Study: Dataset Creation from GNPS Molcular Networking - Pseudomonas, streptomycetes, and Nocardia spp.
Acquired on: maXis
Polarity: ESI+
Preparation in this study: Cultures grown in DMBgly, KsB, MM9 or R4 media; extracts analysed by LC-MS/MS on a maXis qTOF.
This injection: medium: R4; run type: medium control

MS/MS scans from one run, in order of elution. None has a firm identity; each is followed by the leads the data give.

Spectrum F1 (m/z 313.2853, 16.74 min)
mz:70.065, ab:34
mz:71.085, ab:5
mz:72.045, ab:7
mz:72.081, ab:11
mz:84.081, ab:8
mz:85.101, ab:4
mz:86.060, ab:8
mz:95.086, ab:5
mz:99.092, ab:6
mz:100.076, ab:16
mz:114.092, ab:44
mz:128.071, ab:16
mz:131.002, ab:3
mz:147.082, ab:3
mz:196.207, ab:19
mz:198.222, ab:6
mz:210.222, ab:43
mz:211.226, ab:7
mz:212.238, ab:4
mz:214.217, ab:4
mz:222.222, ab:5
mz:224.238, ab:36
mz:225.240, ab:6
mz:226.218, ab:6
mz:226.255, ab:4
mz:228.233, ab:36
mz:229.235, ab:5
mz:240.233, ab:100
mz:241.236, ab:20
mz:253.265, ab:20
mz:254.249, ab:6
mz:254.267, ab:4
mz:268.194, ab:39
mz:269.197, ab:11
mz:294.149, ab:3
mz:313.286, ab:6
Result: Losses from the precursor: C2H4O2 to 253.265. Fragments with one fitting formula: 99.092 C5H11N2+, 86.060 C4H8NO+, 84.081 C5H10N+, 72.081 C4H10N+, 72.045 C3H6NO+, 70.065 C4H8N+. Ranked ion formulas (unconfirmed): C18H37N2O2+ (82% of fragment height).

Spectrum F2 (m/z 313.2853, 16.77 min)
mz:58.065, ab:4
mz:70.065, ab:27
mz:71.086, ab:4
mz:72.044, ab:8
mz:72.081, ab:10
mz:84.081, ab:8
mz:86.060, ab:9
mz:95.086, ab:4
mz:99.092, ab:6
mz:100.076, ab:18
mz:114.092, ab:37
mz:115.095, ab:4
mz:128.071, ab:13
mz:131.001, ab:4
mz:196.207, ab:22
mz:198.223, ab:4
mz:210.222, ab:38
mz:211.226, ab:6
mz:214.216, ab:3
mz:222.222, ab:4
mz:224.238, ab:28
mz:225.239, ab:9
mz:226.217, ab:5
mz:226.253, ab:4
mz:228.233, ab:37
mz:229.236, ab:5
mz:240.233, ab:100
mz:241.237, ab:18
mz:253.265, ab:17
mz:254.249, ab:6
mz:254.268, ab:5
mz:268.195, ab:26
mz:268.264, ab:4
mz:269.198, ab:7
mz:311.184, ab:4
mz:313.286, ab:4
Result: Losses from the precursor: C2H4O2 to 253.265. Fragments with one fitting formula: 99.092 C5H11N2+, 86.060 C4H8NO+, 84.081 C5H10N+, 72.081 C4H10N+, 72.044 C3H6NO+, 70.065 C4H8N+. Ranked ion formulas (unconfirmed): C18H37N2O2+ (80% of fragment height).

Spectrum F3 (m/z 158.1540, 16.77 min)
mz:56.964, ab:8
mz:57.070, ab:15, label:C4H9+ loss of C5H11NO
mz:58.066, ab:2
mz:70.065, ab:5, label:C4H8N+ loss of C5H12O
mz:72.081, ab:2
mz:74.060, ab:13, label:C3H8NO+ loss of C6H12
mz:82.981, ab:4
mz:84.015, ab:3
mz:85.014, ab:7
mz:86.976, ab:3
mz:87.062, ab:6
mz:88.076, ab:22, label:C4H10NO+ loss of C5H10
mz:90.949, ab:2
mz:91.053, ab:3
mz:93.021, ab:3
mz:98.976, ab:2
mz:102.092, ab:100, label:C5H12NO+ loss of C4H8
mz:103.025, ab:3
mz:103.095, ab:4
mz:105.073, ab:7
mz:106.991, ab:3
mz:112.992, ab:6
mz:115.024, ab:3
mz:120.056, ab:3
mz:130.065, ab:5
mz:131.002, ab:6
mz:132.081, ab:4
mz:133.035, ab:4
mz:149.013, ab:3
mz:158.154, ab:21, label:C9H20NO+ (precursor)
Result: Likely formula C9H19NO ([M+H]+, ion C9H20NO+). (p = 0.80)

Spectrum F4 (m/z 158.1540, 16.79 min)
mz:56.965, ab:4
mz:57.070, ab:16, label:C4H9+ loss of C5H11NO
mz:59.032, ab:4
mz:67.002, ab:2
mz:70.066, ab:2
mz:71.085, ab:3
mz:72.081, ab:4
mz:74.061, ab:6, label:C3H8NO+ loss of C6H12
mz:75.010, ab:2
mz:82.980, ab:8
mz:83.085, ab:3
mz:84.015, ab:4
mz:85.014, ab:7
mz:86.975, ab:2
mz:87.063, ab:4
mz:88.076, ab:12, label:C4H10NO+ loss of C5H10
mz:90.947, ab:2
mz:93.021, ab:4
mz:100.076, ab:3
mz:102.092, ab:100, label:C5H12NO+ loss of C4H8
mz:103.095, ab:7
mz:105.073, ab:6
mz:112.992, ab:3
mz:115.024, ab:5
mz:118.065, ab:2
mz:130.065, ab:7
mz:131.002, ab:4
mz:133.035, ab:5
mz:149.012, ab:2
mz:158.154, ab:26, label:C9H20NO+ (precursor)
Result: Likely formula C9H19NO ([M+H]+, ion C9H20NO+). (p = 0.78)

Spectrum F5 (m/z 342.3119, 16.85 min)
mz:71.060, ab:6, label:C3H7N2+
mz:114.103, ab:3
mz:227.126, ab:10
mz:229.142, ab:3
mz:254.248, ab:100, label:C16H32NO+ loss of C3H8N2O
mz:255.252, ab:20
mz:324.302, ab:10, label:C19H38N3O+ loss of H2O
mz:325.286, ab:2
mz:325.304, ab:2
Result: Likely formula C19H39N3O2 ([M+H]+, ion C19H40N3O2+). (p = 0.82)

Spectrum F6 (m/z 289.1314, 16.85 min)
mz:57.070, ab:2, label:C4H9+
mz:69.070, ab:3, label:C5H9+
mz:70.065, ab:9, label:C4H8N+
mz:71.085, ab:4, label:C5H11+
mz:81.070, ab:6, label:C6H9+
mz:85.101, ab:3, label:C6H13+
mz:88.076, ab:14, label:C4H10NO+
mz:91.054, ab:3, label:C7H7+ loss of C10H11N2NaO
mz:95.086, ab:7, label:C7H11+ loss of C10H7N2NaO
mz:97.065, ab:4, label:C6H9O+ loss of C11H9N2Na
mz:102.091, ab:9, label:C5H12NO+ loss of C12H6NNa
mz:106.086, ab:14
mz:131.001, ab:6
mz:137.057, ab:5
mz:147.082, ab:2
mz:175.064, ab:3
mz:201.081, ab:5
mz:202.122, ab:4, label:C13H16NO+ loss of C4H2NNa
mz:217.095, ab:2
mz:219.090, ab:7, label:C13H12N2Na+ loss of C4H6O
mz:227.083, ab:2
mz:228.137, ab:2
mz:237.102, ab:3, label:C15H13N2O+ loss of C2H5Na
mz:241.135, ab:6, label:C15H17N2O+ loss of C2HNa
mz:242.138, ab:2
mz:244.132, ab:2
mz:244.265, ab:3
mz:246.110, ab:2
mz:246.148, ab:2
mz:263.117, ab:3, label:C15H16N2NaO+ loss of C2H2
mz:267.149, ab:3
mz:270.280, ab:20
mz:271.284, ab:6
mz:287.173, ab:3
mz:287.251, ab:3
mz:289.132, ab:100, label:C17H18N2NaO+ (precursor)
Result: Likely formula C17H18N2O ([M+Na]+, ion C17H18N2NaO+). Another ion of the same compound would help confirm this. (p = 0.83)

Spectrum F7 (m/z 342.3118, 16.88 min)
mz:71.061, ab:6, label:C3H7N2+
mz:114.103, ab:3
mz:226.217, ab:4, label:C14H28NO+ loss of C5H12N2O
mz:227.126, ab:6
mz:229.142, ab:3
mz:254.249, ab:100, label:C16H32NO+ loss of C3H8N2O
mz:255.252, ab:20
mz:324.302, ab:10, label:C19H38N3O+ loss of H2O
mz:325.286, ab:2
mz:325.305, ab:3
Result: Likely formula C19H39N3O2 ([M+H]+, ion C19H40N3O2+). (p = 0.82)

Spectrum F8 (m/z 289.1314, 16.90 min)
mz:59.049, ab:2, label:C3H7O+
mz:70.065, ab:3, label:C4H8N+
mz:81.034, ab:3, label:C5H5O+
mz:81.070, ab:5, label:C6H9+
mz:83.085, ab:2, label:C6H11+
mz:88.076, ab:8, label:C4H10NO+
mz:95.086, ab:4, label:C7H11+ loss of C10H7N2NaO
mz:96.044, ab:2, label:C5H6NO+ loss of C12H12NNa
mz:97.065, ab:3, label:C6H9O+ loss of C11H9N2Na
mz:102.091, ab:3, label:C5H12NO+ loss of C12H6NNa
mz:106.087, ab:6
mz:107.086, ab:2, label:C8H11+ loss of C9H7N2NaO
mz:120.080, ab:3, label:C8H10N+ loss of C9H8NNaO
mz:121.066, ab:3, label:C8H9O+ loss of C9H9N2Na
mz:125.059, ab:2
mz:130.065, ab:2, label:C9H8N+ loss of C8H10NNaO
mz:131.002, ab:6
mz:144.044, ab:2, label:C9H6NO+ loss of C8H12NNa
mz:147.081, ab:2, label:C10H11O+ loss of C7H7N2Na
mz:149.014, ab:2
mz:150.092, ab:2, label:C9H12NO+ loss of C8H6NNa
mz:175.065, ab:2
mz:201.079, ab:3
mz:219.090, ab:2, label:C13H12N2Na+ loss of C4H6O
mz:226.217, ab:3
mz:226.252, ab:2
mz:230.116, ab:2
mz:241.135, ab:2, label:C15H17N2O+ loss of C2HNa
mz:245.107, ab:2
mz:246.149, ab:3
mz:247.145, ab:3
mz:263.118, ab:2
mz:270.280, ab:10
mz:271.285, ab:2
mz:287.185, ab:3
mz:289.132, ab:100, label:C17H18N2NaO+ (precursor)
Result: Likely formula C17H18N2O ([M+Na]+, ion C17H18N2NaO+). Another ion of the same compound would help confirm this. (p = 0.83)

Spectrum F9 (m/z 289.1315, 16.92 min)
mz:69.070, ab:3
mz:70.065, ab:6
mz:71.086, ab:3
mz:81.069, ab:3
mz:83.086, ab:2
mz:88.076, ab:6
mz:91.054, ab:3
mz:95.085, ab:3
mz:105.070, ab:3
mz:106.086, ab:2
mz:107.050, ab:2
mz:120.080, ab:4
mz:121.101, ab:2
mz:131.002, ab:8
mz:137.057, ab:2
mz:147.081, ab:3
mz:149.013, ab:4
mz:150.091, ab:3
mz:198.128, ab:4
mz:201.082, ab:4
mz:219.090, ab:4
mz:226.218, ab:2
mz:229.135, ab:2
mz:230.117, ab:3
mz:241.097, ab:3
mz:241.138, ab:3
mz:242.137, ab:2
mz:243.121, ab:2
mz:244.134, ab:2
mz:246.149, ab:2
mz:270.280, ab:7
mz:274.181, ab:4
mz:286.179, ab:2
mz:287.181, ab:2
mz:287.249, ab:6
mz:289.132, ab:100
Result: Composition C17H18N2NaO+; not identified further. Another ion of the same compound would help confirm this.

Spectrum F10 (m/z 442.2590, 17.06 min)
mz:119.086, ab:3
mz:147.081, ab:100, label:C10H11O+
mz:148.084, ab:12
mz:191.107, ab:77, label:C12H15O2+
mz:192.111, ab:11
mz:278.175, ab:5, label:C16H24NO3+ loss of C10H12O2
Result: Tentative composition C26H36NO5+. (p = 0.89)

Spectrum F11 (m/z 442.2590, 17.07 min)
mz:119.086, ab:3
mz:147.081, ab:100, label:C10H11O+
mz:148.084, ab:11
mz:191.107, ab:64, label:C12H15O2+
mz:192.111, ab:9
mz:278.176, ab:4, label:C16H24NO3+ loss of C10H12O2
Result: Tentative composition C26H36NO5+. (p = 0.89)

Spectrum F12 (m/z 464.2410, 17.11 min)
mz:191.107, ab:100, label:C12H15O2+
mz:192.110, ab:13
mz:252.085, ab:3
mz:278.176, ab:40, label:C16H24NO3+ loss of C10H11NaO2
mz:279.179, ab:7
mz:348.142, ab:7
mz:464.242, ab:7, label:C26H35NNaO5+ (precursor)
Result: Likely formula C26H35NO5 ([M+Na]+, ion C26H35NNaO5+). Another ion of the same compound would help confirm this. (p = 0.82)

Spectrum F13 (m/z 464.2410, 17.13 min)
mz:191.107, ab:100, label:C12H15O2+
mz:192.111, ab:14
mz:278.176, ab:41, label:C16H24NO3+ loss of C10H11NaO2
mz:279.179, ab:8
mz:348.143, ab:5
mz:464.242, ab:8, label:C26H35NNaO5+ (precursor)
Result: Likely formula C26H35NO5 ([M+Na]+, ion C26H35NNaO5+). Another ion of the same compound would help confirm this. (p = 0.83)

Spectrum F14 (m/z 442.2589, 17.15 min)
mz:119.086, ab:3
mz:147.081, ab:100, label:C10H11O+
mz:148.084, ab:12
mz:191.107, ab:56, label:C12H15O2+
mz:192.111, ab:8
mz:278.176, ab:4
Result: Tentative composition C26H36NO5+. (p = 0.89)

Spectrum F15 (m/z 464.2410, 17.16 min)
mz:191.107, ab:100, label:C12H15O2+
mz:192.111, ab:15
mz:278.176, ab:41, label:C16H24NO3+ loss of C10H11NaO2
mz:279.180, ab:8
mz:348.142, ab:4
mz:464.242, ab:8, label:C26H35NNaO5+ (precursor)
Result: Likely formula C26H35NO5 ([M+Na]+, ion C26H35NNaO5+). Another ion of the same compound would help confirm this. (p = 0.83)

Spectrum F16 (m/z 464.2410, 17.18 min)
mz:191.107, ab:100, label:C12H15O2+
mz:192.111, ab:13
mz:226.217, ab:2
mz:278.176, ab:43, label:C16H24NO3+ loss of C10H11NaO2
mz:279.179, ab:8
mz:348.143, ab:3
mz:464.242, ab:7, label:C26H35NNaO5+ (precursor)
Result: Likely formula C26H35NO5 ([M+Na]+, ion C26H35NNaO5+). Another ion of the same compound would help confirm this. (p = 0.83)
